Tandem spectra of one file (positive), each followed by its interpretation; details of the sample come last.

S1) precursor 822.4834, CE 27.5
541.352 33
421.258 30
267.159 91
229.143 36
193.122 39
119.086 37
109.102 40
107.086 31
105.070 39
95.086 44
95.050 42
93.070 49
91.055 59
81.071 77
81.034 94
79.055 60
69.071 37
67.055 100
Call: Fragments with one fitting formula: 119.086 C9H11+, 109.102 C8H13+, 107.086 C8H11+, 105.070 C8H9+, 95.086 C7H11+, 95.050 C6H7O+, 93.070 C7H9+, 91.055 C7H7+, 81.071 C6H9+, 81.034 C5H5O+, 79.055 C6H7+. Commonly read as 91.055 (benzyl or tropylium), though other structures fit. No formula scored well. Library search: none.

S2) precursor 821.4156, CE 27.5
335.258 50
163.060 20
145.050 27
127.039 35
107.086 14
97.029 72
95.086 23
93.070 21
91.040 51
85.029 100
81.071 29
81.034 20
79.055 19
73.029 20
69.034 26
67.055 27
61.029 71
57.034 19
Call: Tentative composition C39H65O18+.
Fragment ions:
57.034: C3H5O+
61.029: C2H5O2+
67.055: C5H7+
69.034: C4H5O+
73.029: C3H5O2+
79.055: C6H7+
81.034: C5H5O+
81.071: C6H9+
85.029: C4H5O2+
91.040: C3H7O3+
93.070: C7H9+
95.086: C7H11+
97.029: C5H5O2+
107.086: C8H11+
127.039: C6H7O3+
145.050: C6H9O4+
163.060: C6H11O5+
335.258: C21H35O3+

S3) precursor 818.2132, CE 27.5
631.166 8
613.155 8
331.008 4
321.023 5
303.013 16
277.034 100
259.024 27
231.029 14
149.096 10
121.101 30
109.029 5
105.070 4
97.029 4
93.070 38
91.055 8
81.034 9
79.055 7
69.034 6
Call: Tentative composition C37H40NO20+.
Fragment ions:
69.034: C4H5O+
79.055: C6H7+
81.034: C5H5O+
91.055: C7H7+
93.070: C7H9+
97.029: C5H5O2+
105.070: C8H9+
109.029: C6H5O2+
121.101: C9H13+
149.096: C10H13O+
231.029: C12H7O5+
259.024: C13H7O6+
277.034: C13H9O7+
321.023: C14H9O9+
613.155: C30H29O14+
631.166: C30H31O15+

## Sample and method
Study organism: Vernicia fordii
Mass spectrometer: Q Exactive
Dataset: Reference metabolome of Vernicia fordii, several tissues, redundant spectra removed
